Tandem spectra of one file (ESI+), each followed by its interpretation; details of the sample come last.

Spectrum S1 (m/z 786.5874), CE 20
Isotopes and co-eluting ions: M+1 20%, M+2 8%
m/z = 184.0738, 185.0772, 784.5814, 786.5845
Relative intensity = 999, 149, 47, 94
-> Likely the lipid PC 36:3 (C44H82NO8P, [M+H]+). The selected precursor is its M+2 isotope peak. RT = 4.3 min

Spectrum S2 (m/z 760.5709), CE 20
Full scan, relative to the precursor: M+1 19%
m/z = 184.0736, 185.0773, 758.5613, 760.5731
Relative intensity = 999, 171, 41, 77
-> Likely the lipid PC 34:2 (C42H80NO8P, [M+H]+). The selected precursor is its M+2 isotope peak. RT = 4.3 min

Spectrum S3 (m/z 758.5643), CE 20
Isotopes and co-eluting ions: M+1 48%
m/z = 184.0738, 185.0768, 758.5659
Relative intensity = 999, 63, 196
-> Tentatively the lipid PC 34:2 (C42H80NO8P, [M+H]+). RT = 4.3 min.
Annotated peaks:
- 758.5659 C42H81NO8P+ precursor
- 184.0738 C5H15NO4P+

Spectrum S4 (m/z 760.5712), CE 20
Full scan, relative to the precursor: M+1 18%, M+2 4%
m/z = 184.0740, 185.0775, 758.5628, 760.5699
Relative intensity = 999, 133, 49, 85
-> Likely the lipid PC 34:2 (C42H80NO8P, [M+H]+). The selected precursor is its M+2 isotope peak. RT = 4.3 min

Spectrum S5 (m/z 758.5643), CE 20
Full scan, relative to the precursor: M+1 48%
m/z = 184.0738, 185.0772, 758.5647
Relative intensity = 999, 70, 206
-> Tentatively the lipid PC 34:2 (C42H80NO8P, [M+H]+). RT = 4.3 min.
Annotated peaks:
- 758.5647 C42H81NO8P+ precursor
- 184.0738 C5H15NO4P+

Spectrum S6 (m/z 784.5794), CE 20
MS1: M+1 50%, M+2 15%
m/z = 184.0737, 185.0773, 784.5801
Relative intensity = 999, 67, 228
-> Likely the lipid PC 36:3 (C44H82NO8P, [M+H]+). RT = 4.3 min.
Annotated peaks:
- 784.5801 C44H83NO8P+ precursor
- 184.0737 C5H15NO4P+

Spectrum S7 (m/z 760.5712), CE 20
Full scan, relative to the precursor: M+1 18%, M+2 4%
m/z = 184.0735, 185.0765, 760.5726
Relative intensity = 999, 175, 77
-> Likely the lipid PC 34:2 (C42H80NO8P, [M+H]+). The selected precursor is its M+2 isotope peak. RT = 4.3 min

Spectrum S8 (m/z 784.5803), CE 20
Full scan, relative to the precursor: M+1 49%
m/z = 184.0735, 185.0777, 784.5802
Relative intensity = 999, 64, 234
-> Ion C44H83NO8P+, likely [M+H]+ of C44H82NO8P; structure open. Likely class: Glycerophospholipids. RT = 4.4 min.
Annotated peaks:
- 784.5802 C44H83NO8P+ precursor
- 184.0735 C5H15NO4P+

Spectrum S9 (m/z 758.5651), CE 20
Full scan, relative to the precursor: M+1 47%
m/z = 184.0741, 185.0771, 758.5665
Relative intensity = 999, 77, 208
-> Tentatively the lipid PC 34:2 (C42H80NO8P, [M+H]+). RT = 4.4 min.
Annotated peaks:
- 758.5665 C42H81NO8P+ precursor
- 184.0741 C5H15NO4P+

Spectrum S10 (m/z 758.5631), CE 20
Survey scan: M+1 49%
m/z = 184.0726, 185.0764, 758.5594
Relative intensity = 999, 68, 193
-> Likely the lipid PC 34:2 (C42H80NO8P, [M+H]+). RT = 4.4 min.
Annotated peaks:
- 184.0726 C5H15NO4P+

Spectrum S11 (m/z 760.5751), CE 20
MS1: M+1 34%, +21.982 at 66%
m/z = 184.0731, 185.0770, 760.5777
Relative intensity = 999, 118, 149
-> Likely the lipid PC 34:2 (C42H80NO8P, [M+H]+). The selected precursor is its M+2 isotope peak. RT = 4.4 min

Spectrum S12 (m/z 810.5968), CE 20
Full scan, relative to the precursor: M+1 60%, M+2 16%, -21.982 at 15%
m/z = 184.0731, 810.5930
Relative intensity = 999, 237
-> Ion C46H85NO8P+, likely [M+H]+ of C46H84NO8P; structure open. Likely class: Glycerophospholipids. RT = 4.4 min.
Annotated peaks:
- 810.5930 C46H85NO8P+ precursor
- 184.0731 C5H15NO4P+

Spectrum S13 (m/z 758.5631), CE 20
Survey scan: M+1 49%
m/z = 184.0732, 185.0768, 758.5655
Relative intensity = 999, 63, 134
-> Tentatively the lipid PC 34:2 (C42H80NO8P, [M+H]+). RT = 4.4 min.
Annotated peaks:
- 758.5655 C42H81NO8P+ precursor
- 184.0732 C5H15NO4P+

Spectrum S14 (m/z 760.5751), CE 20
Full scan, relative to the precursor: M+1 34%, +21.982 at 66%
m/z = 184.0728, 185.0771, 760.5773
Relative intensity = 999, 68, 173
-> Likely the lipid PC 34:2 (C42H80NO8P, [M+H]+). The selected precursor is its M+2 isotope peak. RT = 4.4 min

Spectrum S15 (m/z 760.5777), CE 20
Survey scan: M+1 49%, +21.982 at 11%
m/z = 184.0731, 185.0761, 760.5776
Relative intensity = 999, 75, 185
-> Ion C42H83NO8P+, likely [M+H]+ of C42H82NO8P; structure open. Likely class: Glycerophospholipids. A better scan would help confirm this. RT = 4.4 min.
Annotated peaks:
- 760.5776 C42H83NO8P+ precursor
- 184.0731 C5H15NO4P+

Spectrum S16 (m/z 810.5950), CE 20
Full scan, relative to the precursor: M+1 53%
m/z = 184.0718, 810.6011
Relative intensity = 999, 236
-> The ion is C46H85NO8P+. A better scan would help confirm this. RT = 4.4 min

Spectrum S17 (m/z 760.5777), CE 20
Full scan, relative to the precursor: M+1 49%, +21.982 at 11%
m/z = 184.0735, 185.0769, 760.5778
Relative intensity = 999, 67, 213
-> Ion C42H83NO8P+, likely [M+H]+ of C42H82NO8P; structure open. Likely class: Glycerophospholipids. A better scan would help confirm this. RT = 4.4 min.
Annotated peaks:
- 760.5778 C42H83NO8P+ precursor
- 184.0735 C5H15NO4P+

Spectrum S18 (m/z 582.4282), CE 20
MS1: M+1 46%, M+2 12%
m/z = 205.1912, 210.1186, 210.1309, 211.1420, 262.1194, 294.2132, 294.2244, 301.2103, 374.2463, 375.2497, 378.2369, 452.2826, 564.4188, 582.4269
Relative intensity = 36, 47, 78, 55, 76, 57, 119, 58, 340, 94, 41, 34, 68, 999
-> Neutral losses: H2O to 564.4188. Formula: undetermined. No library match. RT = 4.5 min

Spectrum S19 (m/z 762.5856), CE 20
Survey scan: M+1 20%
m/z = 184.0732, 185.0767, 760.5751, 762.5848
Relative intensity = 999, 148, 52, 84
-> Likely the lipid PC 34:1 (C42H82NO8P, [M+H]+). The selected precursor is its M+2 isotope peak. RT = 4.5 min

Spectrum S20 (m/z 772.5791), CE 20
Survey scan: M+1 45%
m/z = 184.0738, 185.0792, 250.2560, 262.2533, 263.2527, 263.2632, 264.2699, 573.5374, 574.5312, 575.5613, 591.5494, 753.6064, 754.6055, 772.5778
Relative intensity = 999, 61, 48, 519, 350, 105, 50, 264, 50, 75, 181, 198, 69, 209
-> The ion is C43H83NO8P+. Likely class: Glycerophospholipids. A better scan would help confirm this. RT = 4.5 min.
Annotated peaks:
- 772.5778 C43H83NO8P+ precursor
- 574.5312 C34H73NO3P+ (C9H10O5 lost)
- 264.2699 C18H34N+
- 262.2533 C18H32N+
- 184.0738 C5H15NO4P+

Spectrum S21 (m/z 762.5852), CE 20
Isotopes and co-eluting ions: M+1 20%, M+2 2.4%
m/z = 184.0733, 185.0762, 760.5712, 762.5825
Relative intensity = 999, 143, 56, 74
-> Likely the lipid PC 34:1 (C42H82NO8P, [M+H]+). The selected precursor is its M+2 isotope peak. RT = 4.5 min

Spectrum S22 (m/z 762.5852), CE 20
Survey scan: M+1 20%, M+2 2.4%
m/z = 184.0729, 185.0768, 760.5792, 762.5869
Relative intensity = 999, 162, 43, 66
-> Tentatively the lipid PC 34:1 (C42H82NO8P, [M+H]+). The selected precursor is its M+2 isotope peak. RT = 4.5 min

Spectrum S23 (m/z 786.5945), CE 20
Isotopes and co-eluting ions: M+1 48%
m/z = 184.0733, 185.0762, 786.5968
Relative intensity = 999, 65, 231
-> The ion is C44H85NO8P+. Likely class: Glycerophospholipids. A better scan would help confirm this. RT = 4.5 min.
Annotated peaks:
- 786.5968 C44H85NO8P+ precursor
- 184.0733 C5H15NO4P+

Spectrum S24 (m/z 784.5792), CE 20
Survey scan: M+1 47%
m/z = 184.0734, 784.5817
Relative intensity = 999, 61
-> Ion C44H83NO8P+, likely [M+H]+ of C44H82NO8P; structure open. RT = 4.5 min.
Annotated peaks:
- 784.5817 C44H83NO8P+ precursor
- 184.0734 C5H15NO4P+

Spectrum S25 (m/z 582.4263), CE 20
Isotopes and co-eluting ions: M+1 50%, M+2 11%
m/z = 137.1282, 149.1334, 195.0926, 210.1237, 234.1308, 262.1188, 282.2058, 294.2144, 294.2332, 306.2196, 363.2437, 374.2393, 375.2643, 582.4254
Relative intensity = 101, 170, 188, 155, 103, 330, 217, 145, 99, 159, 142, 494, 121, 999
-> By mass alone: 149.1334 C11H17+. Formula: undetermined. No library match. RT = 4.5 min

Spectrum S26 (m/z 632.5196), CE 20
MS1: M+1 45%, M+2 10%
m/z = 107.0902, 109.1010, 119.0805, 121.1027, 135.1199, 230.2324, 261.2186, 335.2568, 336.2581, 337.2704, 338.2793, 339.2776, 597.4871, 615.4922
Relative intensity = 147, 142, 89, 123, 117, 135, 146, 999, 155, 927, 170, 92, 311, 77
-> The ion is C39H70NO5+. A better scan would help confirm this. RT = 4.5 min

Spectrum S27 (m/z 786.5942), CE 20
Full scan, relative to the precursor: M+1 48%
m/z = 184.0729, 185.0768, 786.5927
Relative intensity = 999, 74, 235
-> The ion is C44H85NO8P+. Likely class: Glycerophospholipids. A better scan would help confirm this. RT = 4.6 min.
Annotated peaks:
- 786.5927 C44H85NO8P+ precursor
- 184.0729 C5H15NO4P+

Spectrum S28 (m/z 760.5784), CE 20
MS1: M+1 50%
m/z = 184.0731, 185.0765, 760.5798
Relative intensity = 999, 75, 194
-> Ion C42H83NO8P+, likely [M+H]+ of C42H82NO8P; structure open. Likely class: Glycerophospholipids. RT = 4.6 min.
Annotated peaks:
- 760.5798 C42H83NO8P+ precursor
- 184.0731 C5H15NO4P+

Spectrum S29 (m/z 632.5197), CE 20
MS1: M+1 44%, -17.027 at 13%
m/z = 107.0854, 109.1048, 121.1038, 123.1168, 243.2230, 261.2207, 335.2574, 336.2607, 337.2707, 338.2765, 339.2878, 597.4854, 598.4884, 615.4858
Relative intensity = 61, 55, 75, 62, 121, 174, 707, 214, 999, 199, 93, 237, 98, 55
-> The ion is C39H70NO5+. A better scan would help confirm this. RT = 4.6 min

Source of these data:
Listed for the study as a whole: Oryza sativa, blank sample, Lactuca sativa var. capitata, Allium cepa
Acquired on: Waters Xevo G2 Q-Tof
Sample: tissue: spike inflorescence; organism: Zingiber mioga
Dataset: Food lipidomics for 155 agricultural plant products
